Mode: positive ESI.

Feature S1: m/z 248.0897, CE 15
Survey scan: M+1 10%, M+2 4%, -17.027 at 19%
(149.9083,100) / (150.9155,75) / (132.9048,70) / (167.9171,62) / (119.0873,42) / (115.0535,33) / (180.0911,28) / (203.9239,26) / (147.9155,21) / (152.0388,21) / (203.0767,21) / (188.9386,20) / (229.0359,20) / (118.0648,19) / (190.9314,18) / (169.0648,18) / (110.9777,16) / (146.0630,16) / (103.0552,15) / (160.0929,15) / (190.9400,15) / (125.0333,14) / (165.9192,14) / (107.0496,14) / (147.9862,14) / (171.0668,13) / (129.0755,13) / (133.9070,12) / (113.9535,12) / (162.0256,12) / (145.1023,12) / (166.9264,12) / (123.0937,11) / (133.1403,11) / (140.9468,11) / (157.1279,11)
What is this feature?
Low-mass fragments fit 103.0552 C8H7+. Formula: undetermined. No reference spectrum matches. Observed at 198 s.

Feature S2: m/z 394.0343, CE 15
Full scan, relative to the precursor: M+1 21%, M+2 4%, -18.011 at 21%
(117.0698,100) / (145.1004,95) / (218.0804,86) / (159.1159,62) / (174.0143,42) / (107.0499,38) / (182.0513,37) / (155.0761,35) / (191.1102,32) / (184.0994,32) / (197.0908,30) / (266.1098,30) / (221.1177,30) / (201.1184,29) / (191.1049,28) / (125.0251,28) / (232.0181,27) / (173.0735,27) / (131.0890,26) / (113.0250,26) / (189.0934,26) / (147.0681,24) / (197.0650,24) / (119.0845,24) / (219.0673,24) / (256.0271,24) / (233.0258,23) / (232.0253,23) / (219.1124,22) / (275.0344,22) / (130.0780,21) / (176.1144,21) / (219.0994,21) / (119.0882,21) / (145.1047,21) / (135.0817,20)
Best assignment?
Low-mass fragments fit 135.0817 C9H11O+, 117.0698 C9H9+. Formula: undetermined. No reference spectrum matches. Observed at 223 s.

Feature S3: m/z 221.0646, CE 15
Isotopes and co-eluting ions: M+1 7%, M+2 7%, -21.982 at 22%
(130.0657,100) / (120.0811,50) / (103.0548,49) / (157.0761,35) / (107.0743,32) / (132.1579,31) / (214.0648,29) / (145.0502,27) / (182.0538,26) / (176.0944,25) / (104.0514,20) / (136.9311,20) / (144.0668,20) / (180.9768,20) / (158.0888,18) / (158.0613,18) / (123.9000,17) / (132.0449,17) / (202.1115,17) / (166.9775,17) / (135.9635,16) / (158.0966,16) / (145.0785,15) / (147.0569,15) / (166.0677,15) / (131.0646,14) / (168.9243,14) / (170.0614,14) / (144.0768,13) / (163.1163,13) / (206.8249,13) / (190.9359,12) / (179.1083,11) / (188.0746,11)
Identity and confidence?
Low-mass fragments fit 103.0548 C8H7+. Formula: undetermined. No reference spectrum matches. Observed at 78 s.

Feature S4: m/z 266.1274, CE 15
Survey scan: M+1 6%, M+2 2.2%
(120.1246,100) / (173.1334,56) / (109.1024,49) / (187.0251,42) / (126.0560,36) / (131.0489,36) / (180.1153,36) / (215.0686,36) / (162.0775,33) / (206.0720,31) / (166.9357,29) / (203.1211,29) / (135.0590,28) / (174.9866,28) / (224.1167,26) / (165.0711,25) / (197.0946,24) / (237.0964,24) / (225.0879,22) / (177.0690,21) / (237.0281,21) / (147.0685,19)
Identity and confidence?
Precursor loses C2H2O to 224.1167. Low-mass fragments fit 173.1334 C13H17+, 109.1024 C8H13+. Formula: undetermined. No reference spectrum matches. Observed at 453 s.

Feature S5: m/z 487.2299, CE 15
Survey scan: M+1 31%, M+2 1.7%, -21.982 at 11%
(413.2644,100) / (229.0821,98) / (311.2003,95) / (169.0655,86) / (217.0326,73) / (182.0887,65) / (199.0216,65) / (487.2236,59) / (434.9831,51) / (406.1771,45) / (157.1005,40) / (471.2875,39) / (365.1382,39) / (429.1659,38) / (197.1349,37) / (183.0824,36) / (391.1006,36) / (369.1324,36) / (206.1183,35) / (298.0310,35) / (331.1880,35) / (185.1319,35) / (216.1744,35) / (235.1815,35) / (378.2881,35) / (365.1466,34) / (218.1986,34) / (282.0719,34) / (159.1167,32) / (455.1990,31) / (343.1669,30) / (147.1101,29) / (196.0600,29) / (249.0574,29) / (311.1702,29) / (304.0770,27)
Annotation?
Precursor loses C6H8O6 to 311.2003. Tentative formulas, best first: C26H33F2N4OS+ 0.20. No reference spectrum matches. Observed at 415 s.

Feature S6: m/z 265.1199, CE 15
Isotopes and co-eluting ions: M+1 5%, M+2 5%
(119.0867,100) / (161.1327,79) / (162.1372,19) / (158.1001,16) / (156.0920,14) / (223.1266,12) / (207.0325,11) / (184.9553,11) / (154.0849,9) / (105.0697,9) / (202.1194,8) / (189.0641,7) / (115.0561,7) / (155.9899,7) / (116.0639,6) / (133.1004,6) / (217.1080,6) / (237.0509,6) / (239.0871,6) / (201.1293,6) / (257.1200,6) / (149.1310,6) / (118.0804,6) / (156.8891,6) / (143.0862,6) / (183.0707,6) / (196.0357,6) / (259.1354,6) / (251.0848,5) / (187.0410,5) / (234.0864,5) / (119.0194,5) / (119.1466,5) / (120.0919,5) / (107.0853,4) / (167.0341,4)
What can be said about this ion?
Low-mass fragments fit 161.1327 C12H17+, 143.0862 C11H11+, 119.0867 C9H11+. Tentative formulas, best first: C18H17O2+ 0.14. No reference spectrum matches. Observed at 444 s.

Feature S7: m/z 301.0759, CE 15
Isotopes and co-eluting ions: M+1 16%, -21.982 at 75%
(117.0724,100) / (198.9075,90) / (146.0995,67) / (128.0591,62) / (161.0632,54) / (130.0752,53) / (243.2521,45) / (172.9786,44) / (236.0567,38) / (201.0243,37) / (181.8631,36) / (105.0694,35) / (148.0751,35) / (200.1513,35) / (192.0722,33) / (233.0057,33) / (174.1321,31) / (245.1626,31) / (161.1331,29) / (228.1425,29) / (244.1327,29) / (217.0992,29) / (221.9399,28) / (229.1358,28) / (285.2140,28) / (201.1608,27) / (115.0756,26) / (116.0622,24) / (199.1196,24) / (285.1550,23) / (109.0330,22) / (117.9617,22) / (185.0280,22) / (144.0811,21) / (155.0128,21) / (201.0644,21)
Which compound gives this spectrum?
Best ion formula, uncertain: C18H15NaOP+. This ion alone may not settle the call. Much of the strong signal is not assigned to this ion. Observed at 438 s.

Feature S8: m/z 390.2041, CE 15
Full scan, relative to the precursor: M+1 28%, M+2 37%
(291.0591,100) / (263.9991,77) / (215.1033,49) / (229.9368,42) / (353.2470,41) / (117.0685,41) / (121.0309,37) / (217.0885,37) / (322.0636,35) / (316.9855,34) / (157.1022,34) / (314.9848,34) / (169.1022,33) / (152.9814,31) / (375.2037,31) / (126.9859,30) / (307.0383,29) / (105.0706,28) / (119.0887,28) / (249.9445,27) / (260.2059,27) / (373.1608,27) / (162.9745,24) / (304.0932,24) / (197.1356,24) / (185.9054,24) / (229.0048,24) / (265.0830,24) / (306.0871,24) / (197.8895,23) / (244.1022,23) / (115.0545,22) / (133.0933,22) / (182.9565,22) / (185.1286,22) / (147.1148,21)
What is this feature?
Low-mass fragments fit 169.1022 C13H13+, 157.1022 C12H13+, 115.0545 C9H7+, 105.0706 C8H9+. Formula: undetermined. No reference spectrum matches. Observed at 414 s.

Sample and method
Instrument: Waters SYNAPT G2-S
